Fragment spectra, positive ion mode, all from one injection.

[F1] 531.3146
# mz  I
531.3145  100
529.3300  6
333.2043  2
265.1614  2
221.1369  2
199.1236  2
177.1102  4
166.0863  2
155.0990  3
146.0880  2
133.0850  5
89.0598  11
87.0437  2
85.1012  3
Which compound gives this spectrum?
Best ion formula, uncertain: C27H47O10+. This scan alone may not settle the call. tR 365 s.

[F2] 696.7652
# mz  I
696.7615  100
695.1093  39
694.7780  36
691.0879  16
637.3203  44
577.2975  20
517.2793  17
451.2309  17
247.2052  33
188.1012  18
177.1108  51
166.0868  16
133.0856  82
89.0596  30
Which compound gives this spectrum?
By mass alone: 166.0868 C9H12NO2+, 89.0596 C4H9O2+. tR 366 s.

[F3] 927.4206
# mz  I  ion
927.4221  100  C43H68NaO20+ (precursor)
925.5459  11
925.4336  17
923.4384  5
867.3990  21
846.4318  4
807.3754  8
567.2974  4
425.2733  6  C20H41O9+
365.2490  8  C25H33O2+
305.2268  8  C23H29+
181.1006  6  C14H13+
171.1176  4
133.0847  5  C6H13O3+
Identity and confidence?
Best ion formula, uncertain: C43H68NaO20+. This scan alone may not settle the call. (p = 0.76). tR 365 s.

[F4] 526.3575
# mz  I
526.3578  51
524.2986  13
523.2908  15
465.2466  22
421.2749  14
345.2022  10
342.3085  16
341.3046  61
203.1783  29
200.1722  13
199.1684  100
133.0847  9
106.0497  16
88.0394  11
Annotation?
By mass alone: 106.0497 C3H8NO3+, 88.0394 C3H6NO2+. Tentative formulas, best first: C29H52NO5S+ (58% of fragment height). tR 364 s.

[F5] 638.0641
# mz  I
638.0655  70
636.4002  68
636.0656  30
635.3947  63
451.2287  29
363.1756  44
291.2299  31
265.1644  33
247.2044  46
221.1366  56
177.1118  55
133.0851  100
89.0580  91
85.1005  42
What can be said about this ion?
By mass alone: 85.1005 C6H13+. tR 365 s.

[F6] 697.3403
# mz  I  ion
697.3418  100  C33H54NaO14+ (precursor)
695.4392  4
695.3610  15
695.1186  3
638.3275  3
637.3207  13
635.3405  3  C32H52NaO11+ (CH2O3 lost)
577.2979  4
517.2748  3  C27H42NaO8+ (C6H12O6 lost)
457.2549  4  C25H38NaO6+
255.2084  3
177.1122  3
133.0829  3
89.0596  3  C4H9O2+
What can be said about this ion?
Best ion formula, uncertain: C33H54NaO14+. This scan alone may not settle the call. (p = 0.76). tR 364 s.

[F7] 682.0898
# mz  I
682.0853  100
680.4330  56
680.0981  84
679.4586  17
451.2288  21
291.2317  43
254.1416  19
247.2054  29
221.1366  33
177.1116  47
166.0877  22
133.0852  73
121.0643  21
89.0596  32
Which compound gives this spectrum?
By mass alone: 89.0596 C4H9O2+. tR 367 s.

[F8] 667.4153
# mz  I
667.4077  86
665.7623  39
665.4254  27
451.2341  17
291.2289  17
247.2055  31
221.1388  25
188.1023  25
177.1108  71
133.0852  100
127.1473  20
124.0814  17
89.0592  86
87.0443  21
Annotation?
By mass alone: 127.1473 C9H19+, 89.0592 C4H9O2+, 87.0443 C4H7O2+. tR 366 s.

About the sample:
Species: Homo sapiens
Instrument: maXis impact HD
Study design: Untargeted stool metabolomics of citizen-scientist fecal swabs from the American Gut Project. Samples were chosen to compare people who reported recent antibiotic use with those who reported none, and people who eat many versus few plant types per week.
Material: stool (fecal swab)
Extract: 90% ethanol-water
Method: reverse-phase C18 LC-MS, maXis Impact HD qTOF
Dataset: American Gut Phase 1 - Metabolomics
Repository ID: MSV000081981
